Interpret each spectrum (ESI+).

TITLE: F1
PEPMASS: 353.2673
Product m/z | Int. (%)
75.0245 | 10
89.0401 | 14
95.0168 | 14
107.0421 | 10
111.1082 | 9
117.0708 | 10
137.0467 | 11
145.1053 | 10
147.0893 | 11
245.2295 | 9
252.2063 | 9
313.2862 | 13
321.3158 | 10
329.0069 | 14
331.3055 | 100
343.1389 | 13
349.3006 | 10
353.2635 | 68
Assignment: Ion formula C19H38NaO4+; adduct and structure open. This ion alone may not settle the call. Much of the strong signal is not assigned to this ion. It comes off at 7.2 min.

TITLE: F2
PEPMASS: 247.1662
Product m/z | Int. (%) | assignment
124.0870 | 100 | C6H10N3+
125.0908 | 21 | 
247.1623 | 18 | 
Assignment: Ion formula C12H19N6+; adduct and structure open. A better scan would help confirm this. Confidence 0.96. It comes off at 7.4 min.

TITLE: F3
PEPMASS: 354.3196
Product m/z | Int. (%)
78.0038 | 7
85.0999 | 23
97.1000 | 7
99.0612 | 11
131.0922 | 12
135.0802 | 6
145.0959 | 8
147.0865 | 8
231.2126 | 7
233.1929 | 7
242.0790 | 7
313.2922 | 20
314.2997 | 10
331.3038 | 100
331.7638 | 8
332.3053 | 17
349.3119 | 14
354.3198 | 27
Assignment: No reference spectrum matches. No confident formula. Small ions: 145.0959 C6H13N2O2+, 97.1000 C7H13+. It comes off at 8.1 min.

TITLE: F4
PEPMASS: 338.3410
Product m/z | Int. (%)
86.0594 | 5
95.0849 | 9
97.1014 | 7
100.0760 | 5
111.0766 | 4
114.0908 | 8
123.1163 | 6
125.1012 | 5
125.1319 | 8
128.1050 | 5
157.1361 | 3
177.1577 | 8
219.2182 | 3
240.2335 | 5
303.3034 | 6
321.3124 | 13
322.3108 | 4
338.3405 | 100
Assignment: Ion formula C22H44NO+; adduct and structure open. It comes off at 8.3 min.

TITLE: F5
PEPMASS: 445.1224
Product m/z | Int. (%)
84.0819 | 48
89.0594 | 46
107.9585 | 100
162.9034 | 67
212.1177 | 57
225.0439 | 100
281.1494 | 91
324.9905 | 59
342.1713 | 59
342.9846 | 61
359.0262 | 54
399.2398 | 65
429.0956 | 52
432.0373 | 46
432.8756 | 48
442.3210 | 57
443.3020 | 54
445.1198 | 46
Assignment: Ion formula probably C20H26KN2O5S+. A better scan would help confirm this. It comes off at 8.6 min.

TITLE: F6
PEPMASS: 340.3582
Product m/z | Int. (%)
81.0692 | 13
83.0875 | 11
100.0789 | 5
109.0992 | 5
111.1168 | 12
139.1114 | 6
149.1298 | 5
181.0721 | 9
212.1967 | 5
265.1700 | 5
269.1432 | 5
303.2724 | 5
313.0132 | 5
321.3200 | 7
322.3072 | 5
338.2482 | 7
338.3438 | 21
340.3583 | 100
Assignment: Ion formula probably C22H46NO+. It comes off at 8.9 min.

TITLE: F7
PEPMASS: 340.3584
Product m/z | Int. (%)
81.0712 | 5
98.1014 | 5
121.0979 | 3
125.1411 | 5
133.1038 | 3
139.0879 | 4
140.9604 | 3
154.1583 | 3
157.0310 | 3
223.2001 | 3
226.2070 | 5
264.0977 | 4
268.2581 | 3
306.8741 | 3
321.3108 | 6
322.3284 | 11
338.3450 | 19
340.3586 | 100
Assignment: Ion formula probably C22H46NO+. A better scan would help confirm this. It comes off at 8.9 min.

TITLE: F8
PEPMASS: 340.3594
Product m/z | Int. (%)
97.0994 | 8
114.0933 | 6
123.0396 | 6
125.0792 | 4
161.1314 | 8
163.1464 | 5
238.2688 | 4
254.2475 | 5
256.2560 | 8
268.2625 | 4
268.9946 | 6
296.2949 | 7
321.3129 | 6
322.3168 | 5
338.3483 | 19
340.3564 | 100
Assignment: Ion formula probably C22H46NO+. A better scan would help confirm this. It comes off at 8.9 min.

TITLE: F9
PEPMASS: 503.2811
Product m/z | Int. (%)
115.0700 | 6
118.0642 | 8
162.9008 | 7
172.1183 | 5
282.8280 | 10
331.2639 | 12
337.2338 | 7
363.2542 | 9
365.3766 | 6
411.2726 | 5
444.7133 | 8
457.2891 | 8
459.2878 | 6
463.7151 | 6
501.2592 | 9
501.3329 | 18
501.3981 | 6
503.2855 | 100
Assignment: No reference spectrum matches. No confident formula. Small ions: 172.1183 C6H14N5O+, 118.0642 C8H8N+. It comes off at 9.0 min.

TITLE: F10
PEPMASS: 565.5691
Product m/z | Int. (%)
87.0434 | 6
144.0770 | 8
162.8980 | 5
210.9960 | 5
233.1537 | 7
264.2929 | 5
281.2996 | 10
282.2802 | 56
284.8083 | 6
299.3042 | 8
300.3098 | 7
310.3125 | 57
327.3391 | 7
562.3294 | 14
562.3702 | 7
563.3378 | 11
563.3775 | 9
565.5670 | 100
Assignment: Ion formula C36H73N2O2+; adduct and structure open. A better scan would help confirm this. It comes off at 9.1 min.

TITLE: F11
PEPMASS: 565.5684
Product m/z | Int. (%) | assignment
117.0907 | 18 | C6H13O2+
175.1333 | 9 | 
233.1758 | 9 | 
281.2928 | 22 | C18H37N2+
282.1359 | 7 | 
282.2771 | 71 | C18H36NO+
283.2812 | 11 | 
284.2841 | 8 | 
299.3029 | 15 | 
309.3239 | 29 | C20H41N2+
310.3111 | 93 | C20H40NO+
311.3161 | 17 | 
327.3371 | 22 | C20H43N2O+
328.3418 | 9 | 
562.3347 | 18 | 
563.3313 | 19 | 
563.3933 | 9 | 
565.5666 | 100 | C36H73N2O2+ precursor
Assignment: [M+H]+ of C36H72N2O2; a weak lead is N-[2-(hexadecanoylamino)ethyl]octadecanamide, CCCCCCCCCCCCCCCCCC(=O)NCCNC(=O)CCCCCCCCCCCCCCC or something close to it. Confidence 0.69. It comes off at 9.1 min.
Chance of each structure for C36H72N2O2 [M+H]+: N-[2-(hexadecanoylamino)ethyl]octadecanamide, CCCCCCCCCCCCCCCCCC(=O)NCCNC(=O)CCCCCCCCCCCCCCC 69% | something else 31%

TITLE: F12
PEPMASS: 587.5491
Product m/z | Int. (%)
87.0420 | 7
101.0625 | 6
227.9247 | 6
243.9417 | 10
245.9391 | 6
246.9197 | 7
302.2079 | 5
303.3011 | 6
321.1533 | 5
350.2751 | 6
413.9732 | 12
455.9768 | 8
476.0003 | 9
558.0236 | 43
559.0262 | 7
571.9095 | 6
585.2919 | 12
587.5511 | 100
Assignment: Ion formula probably C36H72N2NaO2+. This ion alone may not settle the call. It comes off at 9.1 min.

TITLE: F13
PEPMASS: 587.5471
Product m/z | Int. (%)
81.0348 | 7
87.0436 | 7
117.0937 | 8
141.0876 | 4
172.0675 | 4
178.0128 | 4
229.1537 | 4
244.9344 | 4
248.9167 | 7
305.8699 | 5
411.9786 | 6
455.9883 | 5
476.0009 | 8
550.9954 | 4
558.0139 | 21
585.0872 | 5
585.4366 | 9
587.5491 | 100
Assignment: Ion formula C36H72N2NaO2+; adduct and structure open. This ion alone may not settle the call. It comes off at 9.1 min.

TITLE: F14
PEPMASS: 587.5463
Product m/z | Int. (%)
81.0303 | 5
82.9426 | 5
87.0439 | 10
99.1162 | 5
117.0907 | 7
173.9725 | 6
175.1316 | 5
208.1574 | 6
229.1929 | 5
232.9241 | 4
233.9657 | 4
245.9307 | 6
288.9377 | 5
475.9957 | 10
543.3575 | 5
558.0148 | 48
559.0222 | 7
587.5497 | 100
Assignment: Ion formula probably C36H72N2NaO2+. This ion alone may not settle the call. It comes off at 9.2 min.

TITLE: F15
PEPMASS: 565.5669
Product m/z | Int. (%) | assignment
281.2964 | 13 | 
282.2795 | 78 | C18H36NO+
283.2791 | 15 | 
299.3055 | 19 | C18H39N2O+
300.3127 | 4 | 
309.3274 | 14 | C20H41N2+
310.3102 | 81 | C20H40NO+
311.3167 | 18 | 
327.3372 | 12 | C20H43N2O+
563.3647 | 4 | 
565.5661 | 100 | C36H73N2O2+ precursor
Assignment: Likely N-[2-(hexadecanoylamino)ethyl]octadecanamide, CCCCCCCCCCCCCCCCCC(=O)NCCNC(=O)CCCCCCCCCCCCCCC or a close isomer (C36H72N2O2, [M+H]+). Confidence 0.73. It comes off at 9.3 min.
Chance of each structure for C36H72N2O2 [M+H]+: N-[2-(hexadecanoylamino)ethyl]octadecanamide, CCCCCCCCCCCCCCCCCC(=O)NCCNC(=O)CCCCCCCCCCCCCCC 73% | something else 27%

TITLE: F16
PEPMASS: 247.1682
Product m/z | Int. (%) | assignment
80.9489 | 4 | 
124.0857 | 100 | C6H10N3+
125.0909 | 4 | 
148.0830 | 6 | 
165.1158 | 4 | 
206.1428 | 11 | 
208.1446 | 4 | 
211.8604 | 4 | 
247.1646 | 13 | C12H19N6+ precursor
Assignment: Ion formula C12H19N6+; adduct and structure open. A better scan would help confirm this. Confidence 0.93. It comes off at 9.3 min.

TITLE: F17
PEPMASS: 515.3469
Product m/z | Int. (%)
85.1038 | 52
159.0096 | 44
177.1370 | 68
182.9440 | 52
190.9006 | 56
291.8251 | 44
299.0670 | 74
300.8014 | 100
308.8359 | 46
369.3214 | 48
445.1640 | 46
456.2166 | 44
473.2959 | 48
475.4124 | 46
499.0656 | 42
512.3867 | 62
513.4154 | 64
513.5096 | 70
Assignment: Ion formula probably C28H52O6P+. A better scan would help confirm this. It comes off at 9.3 min.

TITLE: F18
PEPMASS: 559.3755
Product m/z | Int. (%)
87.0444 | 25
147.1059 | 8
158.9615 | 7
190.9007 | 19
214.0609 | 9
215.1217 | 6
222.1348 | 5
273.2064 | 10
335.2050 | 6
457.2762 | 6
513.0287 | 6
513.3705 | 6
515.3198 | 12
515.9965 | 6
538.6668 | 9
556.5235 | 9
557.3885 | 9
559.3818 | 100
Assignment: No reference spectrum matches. No confident formula. Losses from the precursor: CH2O2 to 513.3705. Small ions: 87.0444 C4H7O2+. It comes off at 9.5 min.

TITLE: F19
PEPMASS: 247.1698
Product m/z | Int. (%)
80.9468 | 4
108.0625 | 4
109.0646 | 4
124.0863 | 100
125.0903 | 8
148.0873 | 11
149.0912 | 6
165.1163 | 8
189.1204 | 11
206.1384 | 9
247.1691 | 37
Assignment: Ion formula probably C16H23O2+. A better scan would help confirm this. Much of the strong signal is not assigned to this ion. It comes off at 9.5 min.

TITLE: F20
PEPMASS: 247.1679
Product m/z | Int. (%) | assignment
97.0666 | 5 | 
124.0856 | 100 | C6H10N3+
125.0932 | 11 | 
148.0860 | 5 | C8H10N3+ (loss of C4H9N3)
189.1094 | 8 | 
206.1360 | 15 | 
247.1694 | 16 | 
Assignment: Ion formula probably C12H19N6+. A better scan would help confirm this. Confidence 0.85. It comes off at 9.6 min.

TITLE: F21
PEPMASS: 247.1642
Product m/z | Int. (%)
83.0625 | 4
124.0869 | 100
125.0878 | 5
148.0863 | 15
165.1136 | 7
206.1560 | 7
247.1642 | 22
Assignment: Ion formula probably C11H23N2O4+. A better scan would help confirm this. It comes off at 9.6 min.

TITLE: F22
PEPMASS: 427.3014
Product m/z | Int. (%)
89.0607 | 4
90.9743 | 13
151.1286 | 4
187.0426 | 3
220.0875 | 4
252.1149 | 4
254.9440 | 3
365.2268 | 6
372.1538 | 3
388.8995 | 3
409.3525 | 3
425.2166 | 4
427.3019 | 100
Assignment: Ion formula probably C22H44NaO6+. A better scan would help confirm this. It comes off at 9.6 min.

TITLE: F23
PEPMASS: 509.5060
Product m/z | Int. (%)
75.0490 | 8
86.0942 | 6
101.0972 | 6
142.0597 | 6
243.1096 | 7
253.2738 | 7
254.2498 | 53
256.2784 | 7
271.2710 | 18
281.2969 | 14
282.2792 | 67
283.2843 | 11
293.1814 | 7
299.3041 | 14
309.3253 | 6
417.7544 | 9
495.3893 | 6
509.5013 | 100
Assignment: Ion formula probably C32H65N2O2+. A better scan would help confirm this. It comes off at 9.7 min.

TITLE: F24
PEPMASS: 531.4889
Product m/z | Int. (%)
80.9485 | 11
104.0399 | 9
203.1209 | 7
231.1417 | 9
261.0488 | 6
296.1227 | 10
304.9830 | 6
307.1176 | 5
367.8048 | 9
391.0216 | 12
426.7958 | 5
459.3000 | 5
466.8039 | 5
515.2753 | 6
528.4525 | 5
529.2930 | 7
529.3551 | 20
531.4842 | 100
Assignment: Ion formula probably C32H64N2NaO2+. This ion alone may not settle the call. It comes off at 9.7 min.

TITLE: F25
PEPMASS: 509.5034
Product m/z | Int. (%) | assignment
87.0437 | 9 | C4H7O2+
182.9759 | 11 | 
184.8900 | 10 | 
226.2169 | 24 | C14H28NO+
253.2640 | 25 | C16H33N2+
254.2487 | 92 | C16H32NO+
255.2538 | 36 | 
271.2737 | 33 | C16H35N2O+
281.2968 | 41 | 
282.2500 | 13 | 
282.2794 | 89 | C18H36NO+
283.2847 | 31 | 
299.3077 | 34 | 
310.3148 | 17 | 
395.2510 | 9 | 
507.3314 | 17 | 
507.8556 | 11 | 
509.5065 | 100 | C32H65N2O2+ precursor
Assignment: Ion formula probably C32H65N2O2+. A better scan would help confirm this. Confidence 0.78. It comes off at 9.7 min.
Chance of each structure for C32H64N2O2 [M+H]+: N-[2-(tetradecanoylamino)ethyl]hexadecanamide, CCCCCCCCCCCCCCCC(=O)NCCNC(=O)CCCCCCCCCCCCC 9% | N-[4-(tetradecanoylamino)butyl]tetradecanamide, CCCCCCCCCCCCCC(=O)NCCCCNC(=O)CCCCCCCCCCCCC 3% | something else 88%

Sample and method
Mass spectrometer: maXis
Study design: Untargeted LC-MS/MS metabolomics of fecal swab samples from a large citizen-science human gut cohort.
This injection: run type: blank
Project: AmericanGut3K dataset
Accession: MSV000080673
